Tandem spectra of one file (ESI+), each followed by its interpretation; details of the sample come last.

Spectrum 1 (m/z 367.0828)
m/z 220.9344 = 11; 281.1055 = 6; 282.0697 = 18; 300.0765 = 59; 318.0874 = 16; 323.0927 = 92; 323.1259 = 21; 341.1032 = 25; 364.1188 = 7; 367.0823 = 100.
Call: Ion formula C15H20NaO7S+; adduct and structure open. Another ion of the same compound would help confirm this. Collision energy 10.

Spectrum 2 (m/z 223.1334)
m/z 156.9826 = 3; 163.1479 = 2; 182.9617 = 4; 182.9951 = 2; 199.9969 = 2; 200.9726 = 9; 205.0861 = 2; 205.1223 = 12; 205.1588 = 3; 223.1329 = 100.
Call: Ion C13H19O3+, likely [M+H]+ of C13H18O3; structure open. Collision energy 15.

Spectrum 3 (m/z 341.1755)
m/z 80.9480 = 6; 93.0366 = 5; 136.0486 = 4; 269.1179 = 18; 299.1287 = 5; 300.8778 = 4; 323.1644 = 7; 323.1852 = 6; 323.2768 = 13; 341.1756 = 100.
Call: Ion formula probably C21H25O4+. Collision energy 15.

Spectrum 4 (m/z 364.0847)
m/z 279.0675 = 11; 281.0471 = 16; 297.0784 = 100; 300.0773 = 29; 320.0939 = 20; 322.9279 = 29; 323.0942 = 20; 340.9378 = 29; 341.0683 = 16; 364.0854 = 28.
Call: Likely metal adduct ion. Collision energy 15.

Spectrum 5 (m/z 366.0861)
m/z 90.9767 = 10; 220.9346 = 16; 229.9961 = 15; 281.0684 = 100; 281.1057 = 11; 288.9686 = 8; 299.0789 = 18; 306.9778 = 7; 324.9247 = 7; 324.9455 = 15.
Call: Formula candidates: C15H19F2KN3OS+ (45% of fragment height). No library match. Collision energy 15.

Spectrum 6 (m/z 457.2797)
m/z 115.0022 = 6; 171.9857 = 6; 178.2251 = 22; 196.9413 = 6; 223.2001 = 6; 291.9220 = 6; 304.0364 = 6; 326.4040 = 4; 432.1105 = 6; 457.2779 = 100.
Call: Ion formula probably C24H41O8+. This scan alone may not settle the call. Collision energy 15.

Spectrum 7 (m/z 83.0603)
m/z 53.9978 = 2; 56.0498 = 76 [C3H6N+ loss of HCN]; 59.0494 = 3; 61.0287 = 2; 73.0648 = 4; 74.0601 = 9; 74.0965 = 31; 83.0603 = 100 [C4H7N2+ (precursor)].
Call: Tentatively Fomepizole, Cc1cn[nH]c1 (C4H6N2, [M+H]+). Class: Azoles. Collision energy 10.
Possible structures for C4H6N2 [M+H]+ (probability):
- Fomepizole, Cc1cn[nH]c1 0.61
- 4-methylimidazole, Cc1cnc[nH]1 0.06
- none of these 0.33

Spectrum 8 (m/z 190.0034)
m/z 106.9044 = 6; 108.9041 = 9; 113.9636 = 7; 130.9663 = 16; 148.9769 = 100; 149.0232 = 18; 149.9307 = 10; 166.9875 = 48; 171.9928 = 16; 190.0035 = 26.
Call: Likely inorganic or metal-containing ion. Collision energy 20.

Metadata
Species named by the depositors: Homo sapiens
Title: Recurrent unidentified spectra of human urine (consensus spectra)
